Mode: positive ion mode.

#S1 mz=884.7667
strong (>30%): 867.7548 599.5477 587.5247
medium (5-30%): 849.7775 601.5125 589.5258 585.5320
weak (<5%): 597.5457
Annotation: Best ion formula, uncertain: C56H102NO6+. Much of the strong signal is not assigned to this ion. RT 27.0 min.

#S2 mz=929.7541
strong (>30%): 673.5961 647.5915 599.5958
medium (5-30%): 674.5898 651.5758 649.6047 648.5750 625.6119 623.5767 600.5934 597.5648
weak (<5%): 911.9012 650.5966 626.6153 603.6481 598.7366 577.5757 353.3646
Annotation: Likely formula C59H102O6 ([M+Na]+, ion C59H102NaO6+). Likely class: Glycerolipids. A better scan would help confirm this. RT 27.5 min.
Peaks:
- 599.5958: C38H79O4+
- 623.5767: C43H75O2+
- 625.6119: C40H81O4+
- 647.5915: C40H80NaO4+

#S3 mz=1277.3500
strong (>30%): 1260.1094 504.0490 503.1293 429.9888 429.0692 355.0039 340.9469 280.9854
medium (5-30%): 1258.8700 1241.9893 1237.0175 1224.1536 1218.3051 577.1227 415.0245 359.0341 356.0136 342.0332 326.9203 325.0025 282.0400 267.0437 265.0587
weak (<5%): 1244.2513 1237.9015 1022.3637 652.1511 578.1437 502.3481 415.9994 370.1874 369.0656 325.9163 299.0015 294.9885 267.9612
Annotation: Likely siloxane background ion. A better scan would help confirm this. RT 26.1 min.

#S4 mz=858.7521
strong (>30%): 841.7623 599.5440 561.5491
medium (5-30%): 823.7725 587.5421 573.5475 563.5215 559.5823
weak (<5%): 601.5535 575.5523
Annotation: Composition C54H100NO6+; not identified further. A better scan would help confirm this. RT 26.9 min.

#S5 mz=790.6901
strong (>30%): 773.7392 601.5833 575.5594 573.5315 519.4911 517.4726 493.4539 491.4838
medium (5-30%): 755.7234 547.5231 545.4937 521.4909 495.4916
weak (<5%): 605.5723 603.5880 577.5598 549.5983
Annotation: Composition C49H92NO6+; not identified further. A better scan would help confirm this. RT 26.1 min.

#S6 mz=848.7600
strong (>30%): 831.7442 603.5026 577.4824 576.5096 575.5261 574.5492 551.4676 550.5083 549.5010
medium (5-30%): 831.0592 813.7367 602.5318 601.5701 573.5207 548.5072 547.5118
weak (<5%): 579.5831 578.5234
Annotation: Best ion formula, uncertain: C53H100NO6+. What was isolated is the M+2 isotope of that ion. RT 27.1 min.

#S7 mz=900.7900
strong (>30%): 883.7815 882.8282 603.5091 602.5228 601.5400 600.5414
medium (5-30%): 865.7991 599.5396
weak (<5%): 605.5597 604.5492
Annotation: Best ion formula, uncertain: C57H104NO6+. What was isolated is the M+2 isotope of that ion. RT 27.2 min.

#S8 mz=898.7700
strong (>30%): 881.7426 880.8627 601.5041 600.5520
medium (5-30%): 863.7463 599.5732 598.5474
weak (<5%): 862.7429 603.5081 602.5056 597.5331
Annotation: Best ion formula, uncertain: C57H102NO6+. What was isolated is the M+2 isotope of that ion. RT 26.8 min.

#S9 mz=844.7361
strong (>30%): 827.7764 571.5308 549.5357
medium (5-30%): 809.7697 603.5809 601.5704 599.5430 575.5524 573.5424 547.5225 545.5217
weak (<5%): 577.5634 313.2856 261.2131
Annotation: Best ion formula, uncertain: C53H98NO6+. RT 26.9 min.

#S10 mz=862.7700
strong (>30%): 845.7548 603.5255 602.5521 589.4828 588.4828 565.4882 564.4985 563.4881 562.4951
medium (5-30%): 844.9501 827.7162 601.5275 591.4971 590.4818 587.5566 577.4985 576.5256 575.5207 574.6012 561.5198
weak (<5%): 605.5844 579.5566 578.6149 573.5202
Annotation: Best ion formula, uncertain: C54H102NO6+. What was isolated is the M+2 isotope of that ion. RT 27.4 min.

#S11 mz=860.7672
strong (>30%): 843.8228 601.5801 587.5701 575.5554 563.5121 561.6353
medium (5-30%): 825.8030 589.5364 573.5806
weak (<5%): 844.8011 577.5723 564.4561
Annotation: Best ion formula, uncertain: C54H102NO6+. RT 27.4 min.

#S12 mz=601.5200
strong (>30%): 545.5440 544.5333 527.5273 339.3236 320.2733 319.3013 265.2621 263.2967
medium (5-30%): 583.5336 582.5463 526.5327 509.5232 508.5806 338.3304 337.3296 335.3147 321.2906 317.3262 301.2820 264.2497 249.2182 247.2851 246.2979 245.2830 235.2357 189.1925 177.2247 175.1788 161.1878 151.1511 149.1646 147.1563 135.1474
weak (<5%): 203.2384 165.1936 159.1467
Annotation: Best ion formula, uncertain: C39H69O4+. A better scan would help confirm this. RT 27.2 min.

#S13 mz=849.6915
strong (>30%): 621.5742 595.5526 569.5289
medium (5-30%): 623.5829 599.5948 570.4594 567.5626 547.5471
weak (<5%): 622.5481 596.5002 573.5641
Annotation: Best ion formula, uncertain: C53H94NaO6+. RT 26.7 min.
Peaks:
- 569.5289: C39H69O2+
- 599.5948: C38H79O4+

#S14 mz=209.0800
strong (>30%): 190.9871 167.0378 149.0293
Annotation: Best ion formula, uncertain: C11H13O4+. A better scan would help confirm this. Much of the strong signal is not assigned to this ion. RT 26.5 min.

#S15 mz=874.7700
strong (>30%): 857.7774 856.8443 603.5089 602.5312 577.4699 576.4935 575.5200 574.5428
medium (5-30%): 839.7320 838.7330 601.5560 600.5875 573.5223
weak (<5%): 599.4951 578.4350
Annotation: Best ion formula, uncertain: C55H102NO6+. What was isolated is the M+2 isotope of that ion. RT 27.1 min.

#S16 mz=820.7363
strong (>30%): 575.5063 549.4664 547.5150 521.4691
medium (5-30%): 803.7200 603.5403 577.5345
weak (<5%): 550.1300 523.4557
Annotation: Best ion formula, uncertain: C51H98NO6+. A better scan would help confirm this. RT 27.1 min.

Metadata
Source: Homo sapiens
MS platform: LTQ Velos ETD
This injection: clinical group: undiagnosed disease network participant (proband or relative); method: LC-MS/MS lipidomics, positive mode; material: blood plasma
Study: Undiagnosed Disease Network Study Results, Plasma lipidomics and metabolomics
